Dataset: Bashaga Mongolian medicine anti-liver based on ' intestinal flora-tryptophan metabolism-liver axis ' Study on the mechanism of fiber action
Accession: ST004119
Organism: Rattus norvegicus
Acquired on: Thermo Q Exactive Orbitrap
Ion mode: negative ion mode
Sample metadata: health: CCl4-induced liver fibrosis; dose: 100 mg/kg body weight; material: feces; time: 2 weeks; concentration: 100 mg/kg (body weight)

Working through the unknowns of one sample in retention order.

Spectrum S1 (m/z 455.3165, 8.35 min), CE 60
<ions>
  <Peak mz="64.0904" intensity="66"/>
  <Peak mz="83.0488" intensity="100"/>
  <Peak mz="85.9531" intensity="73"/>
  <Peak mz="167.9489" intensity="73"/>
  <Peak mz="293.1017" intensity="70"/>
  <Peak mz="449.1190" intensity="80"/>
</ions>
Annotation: Best ion formula, uncertain: C29H43O4-. This scan alone may not settle the call. Much of the strong signal is not assigned to this ion.

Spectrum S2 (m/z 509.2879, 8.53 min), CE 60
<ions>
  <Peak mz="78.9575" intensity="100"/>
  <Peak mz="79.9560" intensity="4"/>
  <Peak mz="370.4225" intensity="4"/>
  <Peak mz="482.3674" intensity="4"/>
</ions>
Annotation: Best ion formula, uncertain: C24H46O9P-. Much of the strong signal is not assigned to this ion.

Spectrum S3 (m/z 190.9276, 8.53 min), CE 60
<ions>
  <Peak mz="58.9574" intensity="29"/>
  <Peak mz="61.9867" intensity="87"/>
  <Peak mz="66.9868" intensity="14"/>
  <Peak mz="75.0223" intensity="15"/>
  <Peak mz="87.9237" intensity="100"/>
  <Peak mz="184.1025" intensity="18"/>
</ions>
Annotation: Reads as inorganic or metal-containing ion.

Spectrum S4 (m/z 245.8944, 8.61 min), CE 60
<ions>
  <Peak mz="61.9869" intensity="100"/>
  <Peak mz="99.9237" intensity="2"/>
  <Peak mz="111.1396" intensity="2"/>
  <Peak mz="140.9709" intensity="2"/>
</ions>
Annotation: Reads as inorganic or metal-containing ion.

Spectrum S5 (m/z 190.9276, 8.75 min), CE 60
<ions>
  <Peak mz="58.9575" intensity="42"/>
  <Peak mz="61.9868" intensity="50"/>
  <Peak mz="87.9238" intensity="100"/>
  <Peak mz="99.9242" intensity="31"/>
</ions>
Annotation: Reads as inorganic or metal-containing ion.

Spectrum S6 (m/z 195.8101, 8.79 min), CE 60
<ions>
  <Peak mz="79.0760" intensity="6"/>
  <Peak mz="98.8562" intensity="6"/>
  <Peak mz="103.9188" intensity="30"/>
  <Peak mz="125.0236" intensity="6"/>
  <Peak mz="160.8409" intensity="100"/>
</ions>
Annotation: Reads as inorganic or metal-containing ion.

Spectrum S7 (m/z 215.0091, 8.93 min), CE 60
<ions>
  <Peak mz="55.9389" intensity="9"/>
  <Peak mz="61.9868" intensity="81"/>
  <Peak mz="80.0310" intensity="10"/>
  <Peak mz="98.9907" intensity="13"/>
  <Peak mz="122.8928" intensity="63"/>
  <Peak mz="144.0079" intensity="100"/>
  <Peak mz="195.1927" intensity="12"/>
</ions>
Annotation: Reads as inorganic or metal-containing ion.

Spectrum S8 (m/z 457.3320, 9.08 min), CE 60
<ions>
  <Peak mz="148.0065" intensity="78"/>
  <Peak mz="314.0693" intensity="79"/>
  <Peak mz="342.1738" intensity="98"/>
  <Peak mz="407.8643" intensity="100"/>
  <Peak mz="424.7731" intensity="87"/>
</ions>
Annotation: Best ion formula, uncertain: C29H45O4-. Much of the strong signal is not assigned to this ion.

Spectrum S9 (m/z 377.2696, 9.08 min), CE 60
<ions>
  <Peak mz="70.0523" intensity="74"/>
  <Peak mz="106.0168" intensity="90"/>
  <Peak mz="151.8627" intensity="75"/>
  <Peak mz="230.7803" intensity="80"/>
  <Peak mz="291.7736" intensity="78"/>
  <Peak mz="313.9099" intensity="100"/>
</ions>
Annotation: Best ion formula, uncertain: C23H37O4-. Much of the strong signal is not assigned to this ion.

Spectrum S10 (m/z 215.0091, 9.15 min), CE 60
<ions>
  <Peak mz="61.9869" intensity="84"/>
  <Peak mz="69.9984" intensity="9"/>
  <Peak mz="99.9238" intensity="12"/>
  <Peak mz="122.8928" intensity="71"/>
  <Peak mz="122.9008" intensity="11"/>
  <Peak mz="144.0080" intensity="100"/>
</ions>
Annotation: Reads as inorganic or metal-containing ion.

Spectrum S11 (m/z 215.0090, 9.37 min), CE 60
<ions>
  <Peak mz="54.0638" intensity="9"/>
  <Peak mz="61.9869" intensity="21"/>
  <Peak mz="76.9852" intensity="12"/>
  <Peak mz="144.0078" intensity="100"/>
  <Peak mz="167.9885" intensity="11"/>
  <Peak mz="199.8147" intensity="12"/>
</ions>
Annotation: Reads as inorganic or metal-containing ion. This scan alone may not settle the call.

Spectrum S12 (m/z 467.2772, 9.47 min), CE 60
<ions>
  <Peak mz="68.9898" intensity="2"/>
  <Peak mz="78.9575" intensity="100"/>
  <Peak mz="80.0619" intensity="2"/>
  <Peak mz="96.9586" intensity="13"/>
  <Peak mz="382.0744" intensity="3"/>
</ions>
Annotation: Best ion formula, uncertain: C22H44O8P-. Much of the strong signal is not assigned to this ion.

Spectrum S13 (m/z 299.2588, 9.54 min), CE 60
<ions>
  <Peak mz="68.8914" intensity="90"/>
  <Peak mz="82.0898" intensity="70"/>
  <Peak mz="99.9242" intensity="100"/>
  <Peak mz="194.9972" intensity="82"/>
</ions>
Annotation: Ion formula C18H35O3-; adduct and structure open. Much of the strong signal is not assigned to this ion.

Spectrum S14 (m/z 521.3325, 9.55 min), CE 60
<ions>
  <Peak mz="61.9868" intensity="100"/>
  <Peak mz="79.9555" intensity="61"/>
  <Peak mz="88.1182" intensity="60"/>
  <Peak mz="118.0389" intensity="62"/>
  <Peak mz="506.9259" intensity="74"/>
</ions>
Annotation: Best ion formula, uncertain: C26H49O10-. This scan alone may not settle the call. Much of the strong signal is not assigned to this ion.

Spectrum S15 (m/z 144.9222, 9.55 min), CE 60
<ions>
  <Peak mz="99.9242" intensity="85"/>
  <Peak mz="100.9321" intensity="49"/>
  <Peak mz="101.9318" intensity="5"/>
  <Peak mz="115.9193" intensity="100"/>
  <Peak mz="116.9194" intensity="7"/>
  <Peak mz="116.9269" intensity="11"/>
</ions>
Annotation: Reads as inorganic or metal-containing ion.

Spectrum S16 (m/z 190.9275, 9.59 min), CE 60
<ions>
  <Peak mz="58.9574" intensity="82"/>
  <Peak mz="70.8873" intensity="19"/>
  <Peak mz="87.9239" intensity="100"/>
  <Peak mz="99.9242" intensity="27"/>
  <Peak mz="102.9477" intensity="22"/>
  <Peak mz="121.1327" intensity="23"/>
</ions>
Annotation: Reads as inorganic or metal-containing ion.

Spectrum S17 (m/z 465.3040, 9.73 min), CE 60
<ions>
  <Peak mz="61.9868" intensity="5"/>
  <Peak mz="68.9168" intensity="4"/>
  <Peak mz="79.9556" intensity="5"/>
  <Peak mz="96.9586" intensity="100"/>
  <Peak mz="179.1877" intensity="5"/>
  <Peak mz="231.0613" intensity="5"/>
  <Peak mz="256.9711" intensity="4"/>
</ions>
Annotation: Ion formula C27H45O4S-; adduct and structure open. Much of the strong signal is not assigned to this ion.

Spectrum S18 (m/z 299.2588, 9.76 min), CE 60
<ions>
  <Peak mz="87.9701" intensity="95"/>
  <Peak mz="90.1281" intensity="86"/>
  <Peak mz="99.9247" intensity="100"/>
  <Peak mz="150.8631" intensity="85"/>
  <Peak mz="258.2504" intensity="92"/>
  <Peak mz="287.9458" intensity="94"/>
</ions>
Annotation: Ion formula C18H35O3-; adduct and structure open. Much of the strong signal is not assigned to this ion.

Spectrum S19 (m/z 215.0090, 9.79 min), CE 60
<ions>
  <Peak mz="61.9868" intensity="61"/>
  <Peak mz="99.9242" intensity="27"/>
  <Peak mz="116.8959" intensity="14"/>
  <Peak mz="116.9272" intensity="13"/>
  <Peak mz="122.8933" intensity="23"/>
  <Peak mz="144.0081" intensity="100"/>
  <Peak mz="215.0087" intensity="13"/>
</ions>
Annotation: Reads as inorganic or metal-containing ion.

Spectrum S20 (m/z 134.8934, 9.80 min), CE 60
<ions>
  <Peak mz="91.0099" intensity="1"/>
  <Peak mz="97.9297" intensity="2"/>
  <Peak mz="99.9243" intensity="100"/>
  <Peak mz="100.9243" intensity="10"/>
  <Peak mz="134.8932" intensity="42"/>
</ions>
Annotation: Reads as inorganic or metal-containing ion. This scan alone may not settle the call.

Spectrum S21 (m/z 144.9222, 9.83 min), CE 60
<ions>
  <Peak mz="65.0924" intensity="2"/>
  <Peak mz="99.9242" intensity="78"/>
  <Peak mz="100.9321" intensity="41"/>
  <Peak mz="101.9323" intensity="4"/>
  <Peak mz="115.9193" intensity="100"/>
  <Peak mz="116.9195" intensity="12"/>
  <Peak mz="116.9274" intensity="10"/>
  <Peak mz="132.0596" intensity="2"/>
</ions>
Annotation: Reads as inorganic or metal-containing ion.

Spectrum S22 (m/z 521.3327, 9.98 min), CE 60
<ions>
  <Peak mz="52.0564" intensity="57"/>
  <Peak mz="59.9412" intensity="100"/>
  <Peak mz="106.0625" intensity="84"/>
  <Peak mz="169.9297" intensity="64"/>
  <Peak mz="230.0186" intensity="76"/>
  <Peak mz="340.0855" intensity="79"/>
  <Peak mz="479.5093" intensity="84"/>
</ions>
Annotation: Best ion formula, uncertain: C26H49O10-. This scan alone may not settle the call. Much of the strong signal is not assigned to this ion.

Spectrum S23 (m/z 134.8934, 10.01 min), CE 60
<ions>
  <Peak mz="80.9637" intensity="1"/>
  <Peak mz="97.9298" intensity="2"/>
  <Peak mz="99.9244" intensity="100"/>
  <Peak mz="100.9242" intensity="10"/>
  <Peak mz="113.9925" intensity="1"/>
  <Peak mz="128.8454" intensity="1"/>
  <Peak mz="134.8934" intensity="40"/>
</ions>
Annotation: Reads as inorganic or metal-containing ion.

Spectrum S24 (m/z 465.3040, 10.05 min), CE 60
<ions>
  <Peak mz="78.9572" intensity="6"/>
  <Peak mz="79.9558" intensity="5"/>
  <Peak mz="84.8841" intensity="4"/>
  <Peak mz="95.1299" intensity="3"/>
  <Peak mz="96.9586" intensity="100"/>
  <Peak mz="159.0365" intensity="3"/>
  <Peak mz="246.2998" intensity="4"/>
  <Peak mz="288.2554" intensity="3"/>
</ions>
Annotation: Ion formula C27H45O4S-; adduct and structure open.

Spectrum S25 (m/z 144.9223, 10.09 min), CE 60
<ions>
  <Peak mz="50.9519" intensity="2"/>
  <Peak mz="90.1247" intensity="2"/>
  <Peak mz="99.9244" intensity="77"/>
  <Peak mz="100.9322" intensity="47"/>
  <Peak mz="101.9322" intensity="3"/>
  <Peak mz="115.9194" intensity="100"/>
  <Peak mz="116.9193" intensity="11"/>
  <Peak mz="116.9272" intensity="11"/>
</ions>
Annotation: Reads as inorganic or metal-containing ion.

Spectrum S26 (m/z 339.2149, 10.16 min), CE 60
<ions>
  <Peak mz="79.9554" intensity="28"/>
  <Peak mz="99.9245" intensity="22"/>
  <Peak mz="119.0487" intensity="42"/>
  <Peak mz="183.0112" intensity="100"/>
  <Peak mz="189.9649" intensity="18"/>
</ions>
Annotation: Best ion formula, uncertain: C17H32NaO5-. Another ion of the same compound would help confirm this. Much of the strong signal is not assigned to this ion.

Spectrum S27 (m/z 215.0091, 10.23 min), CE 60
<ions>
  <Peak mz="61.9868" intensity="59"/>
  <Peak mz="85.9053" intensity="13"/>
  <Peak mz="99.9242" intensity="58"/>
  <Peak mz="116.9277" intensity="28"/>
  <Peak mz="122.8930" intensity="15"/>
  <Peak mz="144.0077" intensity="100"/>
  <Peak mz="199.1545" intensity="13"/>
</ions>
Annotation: Reads as inorganic or metal-containing ion.

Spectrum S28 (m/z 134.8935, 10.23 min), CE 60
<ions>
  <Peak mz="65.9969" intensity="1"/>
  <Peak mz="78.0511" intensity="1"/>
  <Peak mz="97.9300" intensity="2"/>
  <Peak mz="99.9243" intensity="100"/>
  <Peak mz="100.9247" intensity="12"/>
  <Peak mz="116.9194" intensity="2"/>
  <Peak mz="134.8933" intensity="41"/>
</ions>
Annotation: Reads as inorganic or metal-containing ion. This scan alone may not settle the call.

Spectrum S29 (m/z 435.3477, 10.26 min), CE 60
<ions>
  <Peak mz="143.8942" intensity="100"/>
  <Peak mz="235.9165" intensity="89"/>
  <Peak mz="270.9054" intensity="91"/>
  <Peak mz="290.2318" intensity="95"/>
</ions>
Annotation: Best ion formula, uncertain: C27H47O4-. Much of the strong signal is not assigned to this ion.
